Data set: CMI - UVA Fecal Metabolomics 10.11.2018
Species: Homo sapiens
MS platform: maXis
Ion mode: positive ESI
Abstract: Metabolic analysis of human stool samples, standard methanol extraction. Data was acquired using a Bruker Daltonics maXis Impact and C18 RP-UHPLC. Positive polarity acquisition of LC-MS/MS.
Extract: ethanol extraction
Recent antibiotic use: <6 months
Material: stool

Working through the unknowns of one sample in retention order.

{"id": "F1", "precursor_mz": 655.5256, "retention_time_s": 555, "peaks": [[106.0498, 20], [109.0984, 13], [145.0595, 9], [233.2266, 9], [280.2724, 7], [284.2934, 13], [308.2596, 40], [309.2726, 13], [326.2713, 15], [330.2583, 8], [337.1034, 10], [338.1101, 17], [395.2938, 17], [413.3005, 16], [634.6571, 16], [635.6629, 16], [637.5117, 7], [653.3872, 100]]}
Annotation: C37H71N2O7+; most likely C37H70N2O7 as [M+H]+. No structure assigned.

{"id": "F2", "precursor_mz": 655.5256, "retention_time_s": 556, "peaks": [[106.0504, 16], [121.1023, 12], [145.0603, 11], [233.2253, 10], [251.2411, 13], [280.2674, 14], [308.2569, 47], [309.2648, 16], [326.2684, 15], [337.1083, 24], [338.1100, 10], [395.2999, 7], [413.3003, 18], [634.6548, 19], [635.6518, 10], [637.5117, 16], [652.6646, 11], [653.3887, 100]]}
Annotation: Tentative composition C37H71N2O7+. A better scan would help confirm this.

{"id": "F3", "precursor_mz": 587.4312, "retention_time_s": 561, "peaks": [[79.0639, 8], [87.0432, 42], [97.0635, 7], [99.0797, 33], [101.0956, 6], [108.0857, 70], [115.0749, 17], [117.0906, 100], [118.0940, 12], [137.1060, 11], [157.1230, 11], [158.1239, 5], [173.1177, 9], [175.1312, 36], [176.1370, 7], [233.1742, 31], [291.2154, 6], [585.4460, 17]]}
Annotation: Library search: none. No confident formula. Small ions: 117.0906 C6H13O2+, 115.0749 C6H11O2+, 101.0956 C6H13O+.

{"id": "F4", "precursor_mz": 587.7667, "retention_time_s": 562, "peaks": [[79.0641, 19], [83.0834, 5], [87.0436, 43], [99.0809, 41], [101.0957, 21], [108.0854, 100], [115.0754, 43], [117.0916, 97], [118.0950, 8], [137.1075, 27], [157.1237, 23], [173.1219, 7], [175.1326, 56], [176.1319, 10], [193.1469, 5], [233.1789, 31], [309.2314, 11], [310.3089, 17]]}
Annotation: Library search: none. No confident formula. Small ions: 137.1075 C8H13N2+, 115.0754 C6H11O2+, 101.0957 C6H13O+, 87.0436 C4H7O2+.

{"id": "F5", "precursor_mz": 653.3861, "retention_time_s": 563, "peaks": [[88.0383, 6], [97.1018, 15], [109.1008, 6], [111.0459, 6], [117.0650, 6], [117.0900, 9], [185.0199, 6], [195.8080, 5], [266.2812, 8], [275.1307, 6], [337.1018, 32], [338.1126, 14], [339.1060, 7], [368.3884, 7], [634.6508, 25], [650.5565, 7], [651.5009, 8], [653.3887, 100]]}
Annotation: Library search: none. No confident formula. Small ions: 117.0650 C4H9N2O2+, 109.1008 C8H13+.

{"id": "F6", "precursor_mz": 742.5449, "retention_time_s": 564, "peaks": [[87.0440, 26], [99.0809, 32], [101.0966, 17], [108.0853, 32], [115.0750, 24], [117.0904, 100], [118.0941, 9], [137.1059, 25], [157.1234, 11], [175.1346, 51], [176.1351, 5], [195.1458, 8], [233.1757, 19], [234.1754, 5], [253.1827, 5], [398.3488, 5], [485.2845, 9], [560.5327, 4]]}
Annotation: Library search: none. No confident formula. Small ions: 117.0904 C6H13O2+, 115.0750 C6H11O2+, 87.0440 C4H7O2+.

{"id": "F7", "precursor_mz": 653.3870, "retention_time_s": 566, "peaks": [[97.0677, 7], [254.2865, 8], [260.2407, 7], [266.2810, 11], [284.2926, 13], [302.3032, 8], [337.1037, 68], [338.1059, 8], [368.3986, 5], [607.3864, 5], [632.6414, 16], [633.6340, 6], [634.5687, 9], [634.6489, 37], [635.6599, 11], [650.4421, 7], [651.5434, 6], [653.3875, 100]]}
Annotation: Tentative composition C35H57O11+. A better scan would help confirm this.

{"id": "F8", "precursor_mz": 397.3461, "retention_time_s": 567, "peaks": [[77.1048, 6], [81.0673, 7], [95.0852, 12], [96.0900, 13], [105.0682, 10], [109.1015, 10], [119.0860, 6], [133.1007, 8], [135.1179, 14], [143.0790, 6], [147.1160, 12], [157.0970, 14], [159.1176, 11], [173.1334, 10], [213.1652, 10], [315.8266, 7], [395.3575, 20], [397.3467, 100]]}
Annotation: Peaks explained: 147.1160 C11H15+, 109.1015 C8H13+, 95.0852 C7H11+. The ion is C28H45O+.

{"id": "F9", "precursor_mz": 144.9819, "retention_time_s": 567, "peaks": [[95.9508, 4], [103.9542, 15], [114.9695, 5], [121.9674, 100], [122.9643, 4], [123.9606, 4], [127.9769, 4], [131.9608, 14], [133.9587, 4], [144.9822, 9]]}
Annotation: Likely inorganic or metal-containing ion. Estimated probability 0.80.

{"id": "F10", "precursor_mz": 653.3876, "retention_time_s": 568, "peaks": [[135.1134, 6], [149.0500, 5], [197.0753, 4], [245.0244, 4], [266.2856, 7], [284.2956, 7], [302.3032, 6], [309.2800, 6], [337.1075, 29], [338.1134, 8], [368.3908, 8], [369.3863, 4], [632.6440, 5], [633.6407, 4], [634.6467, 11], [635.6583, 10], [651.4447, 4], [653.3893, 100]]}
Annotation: Tentative composition C35H57O11+. A better scan would help confirm this.

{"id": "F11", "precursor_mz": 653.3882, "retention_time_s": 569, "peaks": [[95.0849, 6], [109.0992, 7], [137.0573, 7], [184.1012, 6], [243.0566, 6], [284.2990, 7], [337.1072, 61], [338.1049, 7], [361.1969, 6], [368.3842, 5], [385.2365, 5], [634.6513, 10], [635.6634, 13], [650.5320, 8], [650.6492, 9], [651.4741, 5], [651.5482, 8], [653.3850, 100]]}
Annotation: Tentative composition C35H57O11+. A better scan would help confirm this.

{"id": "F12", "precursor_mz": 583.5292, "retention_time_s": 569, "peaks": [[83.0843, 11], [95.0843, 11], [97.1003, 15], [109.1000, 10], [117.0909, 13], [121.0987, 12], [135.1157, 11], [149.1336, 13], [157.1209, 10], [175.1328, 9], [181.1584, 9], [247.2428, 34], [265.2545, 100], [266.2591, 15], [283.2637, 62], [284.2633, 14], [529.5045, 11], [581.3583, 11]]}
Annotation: The ion is C36H71O5+. A better scan would help confirm this.

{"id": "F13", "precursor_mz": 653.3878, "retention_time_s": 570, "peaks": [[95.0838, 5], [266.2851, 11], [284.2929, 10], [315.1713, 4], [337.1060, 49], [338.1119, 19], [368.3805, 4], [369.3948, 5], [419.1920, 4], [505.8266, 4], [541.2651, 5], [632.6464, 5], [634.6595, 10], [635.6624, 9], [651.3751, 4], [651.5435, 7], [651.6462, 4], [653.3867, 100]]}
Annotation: Tentative composition C35H57O11+. A better scan would help confirm this.

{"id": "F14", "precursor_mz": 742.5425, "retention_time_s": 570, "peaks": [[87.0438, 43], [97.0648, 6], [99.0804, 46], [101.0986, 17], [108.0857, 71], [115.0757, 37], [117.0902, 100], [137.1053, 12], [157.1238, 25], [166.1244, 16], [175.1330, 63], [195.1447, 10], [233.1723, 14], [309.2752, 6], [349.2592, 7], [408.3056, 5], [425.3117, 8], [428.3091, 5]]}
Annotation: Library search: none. No confident formula. Small ions: 115.0757 C6H11O2+, 99.0804 C6H11O+, 97.0648 C6H9O+, 87.0438 C4H7O2+.

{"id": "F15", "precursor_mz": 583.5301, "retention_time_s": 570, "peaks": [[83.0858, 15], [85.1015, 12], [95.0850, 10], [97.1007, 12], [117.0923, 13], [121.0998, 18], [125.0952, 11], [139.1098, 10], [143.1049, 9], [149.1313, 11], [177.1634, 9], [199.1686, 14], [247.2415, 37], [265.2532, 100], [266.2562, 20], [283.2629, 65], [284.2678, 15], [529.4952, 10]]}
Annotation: Fragment formulas: 283.2629 C18H35O2+, 247.2415 C18H31+, 83.0858 C6H11+. C36H71O5+; most likely C36H70O5 as [M+H]+. No structure assigned. Likely class: Fatty Acyls. Estimated probability 0.93.
Chance of each structure for C36H70O5 [M+H]+: 12-(12-hydroxyoctadecanoyloxy)octadecanoic acid, CCCCCCC(O)CCCCCCCCCCC(=O)OC(CCCCCC)CCCCCCCCCCC(=O)O, p=0.13; 12-(7-hydroxyoctadecanoyloxy)octadecanoic acid, CCCCCCCCCCCC(O)CCCCCC(=O)OC(CCCCCC)CCCCCCCCCCC(=O)O, p=0.06; none of these, p=0.81

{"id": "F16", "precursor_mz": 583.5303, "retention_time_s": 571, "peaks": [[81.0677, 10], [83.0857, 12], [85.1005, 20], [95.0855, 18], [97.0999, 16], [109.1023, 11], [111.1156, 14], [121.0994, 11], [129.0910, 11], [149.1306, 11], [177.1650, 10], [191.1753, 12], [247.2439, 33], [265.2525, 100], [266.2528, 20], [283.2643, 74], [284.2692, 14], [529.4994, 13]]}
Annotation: The ion is C36H71O5+. A better scan would help confirm this.

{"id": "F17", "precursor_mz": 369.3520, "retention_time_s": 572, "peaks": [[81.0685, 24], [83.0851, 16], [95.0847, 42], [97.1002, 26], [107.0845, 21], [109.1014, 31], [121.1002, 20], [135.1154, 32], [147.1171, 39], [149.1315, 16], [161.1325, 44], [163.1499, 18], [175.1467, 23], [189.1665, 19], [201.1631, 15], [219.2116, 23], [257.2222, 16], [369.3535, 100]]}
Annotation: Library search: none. No confident formula. Small ions: 161.1325 C12H17+, 109.1014 C8H13+, 95.0847 C7H11+, 83.0851 C6H11+.

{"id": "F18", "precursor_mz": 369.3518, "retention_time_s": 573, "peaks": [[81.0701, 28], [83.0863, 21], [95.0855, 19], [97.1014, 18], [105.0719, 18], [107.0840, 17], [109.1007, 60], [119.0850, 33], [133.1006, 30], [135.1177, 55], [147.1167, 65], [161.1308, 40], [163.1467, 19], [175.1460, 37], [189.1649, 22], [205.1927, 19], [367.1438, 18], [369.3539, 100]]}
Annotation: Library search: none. No confident formula. Small ions: 147.1167 C11H15+, 133.1006 C10H13+, 119.0850 C9H11+, 109.1007 C8H13+, 81.0701 C6H9+.

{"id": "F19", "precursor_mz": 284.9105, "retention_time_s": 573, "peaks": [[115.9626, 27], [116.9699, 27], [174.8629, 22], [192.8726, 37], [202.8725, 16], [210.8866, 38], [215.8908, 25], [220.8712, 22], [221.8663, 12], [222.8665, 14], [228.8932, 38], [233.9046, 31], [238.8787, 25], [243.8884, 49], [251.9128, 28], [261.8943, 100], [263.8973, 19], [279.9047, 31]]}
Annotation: Likely inorganic or metal-containing ion. Estimated probability 0.65.

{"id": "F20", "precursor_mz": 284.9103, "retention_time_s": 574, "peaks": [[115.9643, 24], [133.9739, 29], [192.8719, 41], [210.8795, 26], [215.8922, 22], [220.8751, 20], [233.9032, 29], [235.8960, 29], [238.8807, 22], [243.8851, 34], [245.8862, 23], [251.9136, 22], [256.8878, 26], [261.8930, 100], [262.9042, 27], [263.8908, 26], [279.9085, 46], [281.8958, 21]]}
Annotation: Likely inorganic or metal-containing ion. Estimated probability 0.65.

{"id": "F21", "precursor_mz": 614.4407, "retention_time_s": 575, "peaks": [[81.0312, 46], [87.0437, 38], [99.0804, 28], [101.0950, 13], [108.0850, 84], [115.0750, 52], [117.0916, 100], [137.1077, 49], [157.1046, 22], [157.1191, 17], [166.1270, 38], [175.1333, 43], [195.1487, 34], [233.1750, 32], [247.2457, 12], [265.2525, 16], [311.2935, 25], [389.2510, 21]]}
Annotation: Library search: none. No confident formula. Small ions: 115.0750 C6H11O2+, 99.0804 C6H11O+, 87.0437 C4H7O2+.

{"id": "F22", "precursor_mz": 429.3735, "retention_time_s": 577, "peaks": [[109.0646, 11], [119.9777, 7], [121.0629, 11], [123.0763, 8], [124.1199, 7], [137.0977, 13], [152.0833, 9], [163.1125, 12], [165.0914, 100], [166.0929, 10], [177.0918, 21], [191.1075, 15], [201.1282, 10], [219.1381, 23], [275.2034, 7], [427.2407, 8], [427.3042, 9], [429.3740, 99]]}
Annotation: Tentative composition C29H49O2+. Estimated probability 0.90.

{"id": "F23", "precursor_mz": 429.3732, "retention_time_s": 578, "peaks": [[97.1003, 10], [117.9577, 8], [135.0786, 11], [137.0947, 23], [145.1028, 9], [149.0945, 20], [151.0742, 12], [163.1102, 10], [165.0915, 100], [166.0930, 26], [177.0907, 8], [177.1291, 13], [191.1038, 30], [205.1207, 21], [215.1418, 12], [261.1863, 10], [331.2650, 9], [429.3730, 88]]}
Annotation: Assigned ions: 215.1418 C15H19O+, 165.0915 C10H13O2+. The ion is C29H49O2+.

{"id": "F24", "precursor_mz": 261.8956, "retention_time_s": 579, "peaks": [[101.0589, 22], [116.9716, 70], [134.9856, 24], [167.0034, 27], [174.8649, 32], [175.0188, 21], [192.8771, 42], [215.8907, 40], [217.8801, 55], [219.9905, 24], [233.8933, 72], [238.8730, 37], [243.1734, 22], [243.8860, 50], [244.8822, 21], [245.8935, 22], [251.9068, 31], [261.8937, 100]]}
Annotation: Likely inorganic or metal-containing ion. Estimated probability 0.65.

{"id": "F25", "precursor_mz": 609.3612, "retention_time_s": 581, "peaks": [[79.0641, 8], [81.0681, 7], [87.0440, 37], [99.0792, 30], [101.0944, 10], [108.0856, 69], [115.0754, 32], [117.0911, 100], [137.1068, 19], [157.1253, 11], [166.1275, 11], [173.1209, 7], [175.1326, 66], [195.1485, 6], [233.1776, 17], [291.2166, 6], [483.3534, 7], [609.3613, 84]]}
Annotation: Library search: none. No confident formula. Small ions: 137.1068 C8H13N2+, 117.0911 C6H13O2+, 115.0754 C6H11O2+, 87.0440 C4H7O2+.
